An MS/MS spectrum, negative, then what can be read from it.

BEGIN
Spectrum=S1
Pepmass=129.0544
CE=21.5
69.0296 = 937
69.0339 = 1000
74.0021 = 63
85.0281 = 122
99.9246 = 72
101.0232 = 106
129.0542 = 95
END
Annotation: Neutral losses: C2H4O2 to 69.0339. No formula scored well. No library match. The spectrum may be mixed. RT 20.8 min.

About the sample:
Organism or sample type: Solanum lycopersicum
MS platform: Thermo Q Exactive Plus Orbitrap
Sample metadata: material: roots; method: C30 reversed phase, negative mode; treatment: hypoxia (48 h waterlogging); strain: Moneymaker; extract: isopropanol/chloroform/methanol lipid extraction; chromatography: Reversed phase; Thermo Accucore C30 (150 x 2.1mm,2.6um)
Study: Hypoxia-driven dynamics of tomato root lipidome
